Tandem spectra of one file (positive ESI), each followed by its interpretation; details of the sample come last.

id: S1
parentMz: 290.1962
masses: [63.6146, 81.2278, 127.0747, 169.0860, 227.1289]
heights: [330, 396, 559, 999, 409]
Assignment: Ion formula probably C14H28NO5+. A better scan would help confirm this. Some main peaks are unassigned, so the spectrum may be mixed. The spectrum may be mixed. tR 13.6 min. Energy setting: 30.

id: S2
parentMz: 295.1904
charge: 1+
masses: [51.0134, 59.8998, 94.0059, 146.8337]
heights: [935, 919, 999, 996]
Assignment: Ion formula probably C17H27O4+. A better scan would help confirm this. Some main peaks are unassigned, so the spectrum may be mixed. The spectrum may be mixed. tR 13.6 min. Energy setting: 30.

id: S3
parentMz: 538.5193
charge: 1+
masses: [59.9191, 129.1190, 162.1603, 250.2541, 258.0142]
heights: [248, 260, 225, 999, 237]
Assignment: Ion formula probably C34H68NO3+. tR 13.6 min. Energy setting: 30.

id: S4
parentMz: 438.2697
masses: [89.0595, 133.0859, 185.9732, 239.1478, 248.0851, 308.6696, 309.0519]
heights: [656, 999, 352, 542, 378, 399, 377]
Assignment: Ion formula probably C20H40NO9+. A better scan would help confirm this. The spectrum may be mixed. tR 13.6 min. Energy setting: 30.
Peaks:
89.0595 C4H9O2+
133.0859 C6H13O3+
239.1478 C10H23O6+

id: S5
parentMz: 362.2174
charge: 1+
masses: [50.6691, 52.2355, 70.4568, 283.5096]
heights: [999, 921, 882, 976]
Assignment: Ion formula probably C17H32NO7+. A better scan would help confirm this. Some main peaks are unassigned, so the spectrum may be mixed. tR 13.6 min. Energy setting: 30.

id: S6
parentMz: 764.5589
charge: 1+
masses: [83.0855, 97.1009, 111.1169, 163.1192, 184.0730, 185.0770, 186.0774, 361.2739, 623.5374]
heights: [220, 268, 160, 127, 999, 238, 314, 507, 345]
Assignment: Ion formula probably C44H79NO7P+. Likely class: Glycerophospholipids. tR 13.6 min. Energy setting: 30.
Peaks:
83.0855 C6H11+
97.1009 C7H13+
111.1169 C8H15+
184.0730 C5H15NO4P+
361.2739 C23H37O3+
623.5374 C42H71O3+

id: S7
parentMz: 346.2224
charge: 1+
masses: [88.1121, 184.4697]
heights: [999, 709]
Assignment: Ion formula probably C17H32NO6+. A better scan would help confirm this. tR 13.6 min. Energy setting: 30.
Peaks:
88.1121 C5H14N+

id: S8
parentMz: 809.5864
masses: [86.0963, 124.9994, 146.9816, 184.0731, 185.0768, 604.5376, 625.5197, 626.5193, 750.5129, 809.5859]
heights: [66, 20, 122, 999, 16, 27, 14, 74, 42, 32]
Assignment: Ion formula probably C44H84NNaO8P+. Likely class: Glycerophospholipids. The selected precursor is its M+1 isotope peak. tR 13.6 min. Energy setting: 30.

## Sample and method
Sample origin: Caenorhabditis elegans
Acquired on: Thermo Orbitrap ID-X Tribrid
Run details: medium: NGM plates with OP50, 51 mM NaCl; method: positive mode lipidomics, C18; material: whole worms (day 1 adults); time: day 1 adult; genotype: wild type; sample source: C.Elegans tissue
Title: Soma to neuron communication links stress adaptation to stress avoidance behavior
